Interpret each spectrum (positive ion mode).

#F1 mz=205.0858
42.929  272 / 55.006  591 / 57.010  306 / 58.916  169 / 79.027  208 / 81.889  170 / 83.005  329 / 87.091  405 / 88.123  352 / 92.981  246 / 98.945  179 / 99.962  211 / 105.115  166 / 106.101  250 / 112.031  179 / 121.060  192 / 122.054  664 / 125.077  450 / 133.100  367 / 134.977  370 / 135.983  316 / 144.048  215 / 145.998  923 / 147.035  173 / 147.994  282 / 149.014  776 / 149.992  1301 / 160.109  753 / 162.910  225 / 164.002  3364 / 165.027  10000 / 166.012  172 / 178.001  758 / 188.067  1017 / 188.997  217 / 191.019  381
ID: Best ion formula, uncertain: C12H13O3+. This ion alone may not settle the call. Some main peaks are unassigned, so the spectrum may be mixed. Retention time: 684 s.

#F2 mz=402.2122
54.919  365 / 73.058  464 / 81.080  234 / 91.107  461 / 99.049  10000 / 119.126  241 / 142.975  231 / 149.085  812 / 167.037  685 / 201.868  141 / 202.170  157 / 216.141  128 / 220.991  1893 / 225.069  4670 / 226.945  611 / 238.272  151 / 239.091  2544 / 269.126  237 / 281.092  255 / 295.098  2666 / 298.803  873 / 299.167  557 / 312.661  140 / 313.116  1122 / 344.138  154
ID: Likely siloxane background ion. This scan alone may not settle the call. Estimated probability 0.93. Retention time: 685 s.

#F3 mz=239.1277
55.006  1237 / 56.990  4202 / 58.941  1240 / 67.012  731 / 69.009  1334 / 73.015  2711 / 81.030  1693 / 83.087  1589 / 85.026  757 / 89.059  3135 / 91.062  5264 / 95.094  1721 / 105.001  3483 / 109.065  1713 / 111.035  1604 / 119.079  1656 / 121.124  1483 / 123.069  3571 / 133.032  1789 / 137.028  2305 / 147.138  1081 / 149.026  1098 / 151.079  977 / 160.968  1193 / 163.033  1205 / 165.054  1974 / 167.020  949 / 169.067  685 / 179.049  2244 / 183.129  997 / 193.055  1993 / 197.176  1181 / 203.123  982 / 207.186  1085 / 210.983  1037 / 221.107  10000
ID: No annotation. Retention time: 684 s.

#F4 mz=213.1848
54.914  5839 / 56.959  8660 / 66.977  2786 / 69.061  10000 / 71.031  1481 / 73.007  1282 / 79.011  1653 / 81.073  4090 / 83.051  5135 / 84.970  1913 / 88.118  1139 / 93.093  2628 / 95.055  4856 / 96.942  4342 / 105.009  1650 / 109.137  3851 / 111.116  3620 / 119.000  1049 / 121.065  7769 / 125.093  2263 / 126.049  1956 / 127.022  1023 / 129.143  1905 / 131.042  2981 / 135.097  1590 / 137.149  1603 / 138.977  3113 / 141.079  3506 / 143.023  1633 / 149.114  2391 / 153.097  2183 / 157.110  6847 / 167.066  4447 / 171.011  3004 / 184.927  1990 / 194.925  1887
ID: Best ion formula, uncertain: C13H25O2+. Some main peaks are unassigned, so the spectrum may be mixed. Retention time: 684 s.

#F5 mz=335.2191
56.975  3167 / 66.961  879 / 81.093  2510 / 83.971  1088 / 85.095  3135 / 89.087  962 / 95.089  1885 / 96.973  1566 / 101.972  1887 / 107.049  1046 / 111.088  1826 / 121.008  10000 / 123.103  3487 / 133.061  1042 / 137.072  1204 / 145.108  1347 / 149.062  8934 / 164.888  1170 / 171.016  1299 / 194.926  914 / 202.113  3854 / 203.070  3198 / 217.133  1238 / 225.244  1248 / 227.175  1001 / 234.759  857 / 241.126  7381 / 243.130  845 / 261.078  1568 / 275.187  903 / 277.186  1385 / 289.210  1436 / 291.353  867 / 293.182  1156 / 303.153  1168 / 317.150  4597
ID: Best ion formula, uncertain: C18H32NaO4+. This ion alone may not settle the call. Retention time: 685 s.

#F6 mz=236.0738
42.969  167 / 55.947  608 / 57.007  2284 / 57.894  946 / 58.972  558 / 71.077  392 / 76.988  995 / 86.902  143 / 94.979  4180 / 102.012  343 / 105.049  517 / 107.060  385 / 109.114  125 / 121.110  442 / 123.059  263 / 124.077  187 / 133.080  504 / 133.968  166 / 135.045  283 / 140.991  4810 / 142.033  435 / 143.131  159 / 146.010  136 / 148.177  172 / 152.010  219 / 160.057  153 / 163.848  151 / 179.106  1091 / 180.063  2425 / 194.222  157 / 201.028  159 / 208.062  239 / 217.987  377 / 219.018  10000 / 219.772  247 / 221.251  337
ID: Ion formula C12H14NO2S+; adduct and structure open. This scan alone may not settle the call. Some main peaks are unassigned, so the spectrum may be mixed. Retention time: 685 s.

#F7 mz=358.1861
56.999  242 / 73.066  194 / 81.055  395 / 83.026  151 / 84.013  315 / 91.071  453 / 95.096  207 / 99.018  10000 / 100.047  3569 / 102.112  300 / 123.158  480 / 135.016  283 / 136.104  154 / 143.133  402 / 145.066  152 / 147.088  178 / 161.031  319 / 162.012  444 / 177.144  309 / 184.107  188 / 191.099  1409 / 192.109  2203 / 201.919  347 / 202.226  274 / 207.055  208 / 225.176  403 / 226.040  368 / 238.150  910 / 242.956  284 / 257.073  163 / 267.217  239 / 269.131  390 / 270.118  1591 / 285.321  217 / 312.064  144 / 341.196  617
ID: Ion formula C17H28NO7+; adduct and structure open. This scan alone may not settle the call. Some main peaks are unassigned, so the spectrum may be mixed. Retention time: 685 s.

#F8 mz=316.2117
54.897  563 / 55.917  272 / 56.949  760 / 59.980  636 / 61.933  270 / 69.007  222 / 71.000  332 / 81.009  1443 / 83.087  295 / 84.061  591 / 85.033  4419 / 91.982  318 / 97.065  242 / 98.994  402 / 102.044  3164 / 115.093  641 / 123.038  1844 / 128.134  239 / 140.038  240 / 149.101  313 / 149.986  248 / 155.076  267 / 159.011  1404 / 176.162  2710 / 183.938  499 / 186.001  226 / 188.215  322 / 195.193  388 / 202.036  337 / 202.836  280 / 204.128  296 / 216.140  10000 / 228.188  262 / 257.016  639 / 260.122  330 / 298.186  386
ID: Ion formula C16H30NO5+; adduct and structure open. This scan alone may not settle the call. Retention time: 685 s.

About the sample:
Species: Homo sapiens
Acquired on: Orbitrap Eclipse
Material: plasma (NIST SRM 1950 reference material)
Method: MS/MS in quadrupole linear ion trap
Data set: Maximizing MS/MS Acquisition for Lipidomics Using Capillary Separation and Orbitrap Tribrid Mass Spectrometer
Keywords: lipidomics, nanoLC, tribrid instrument
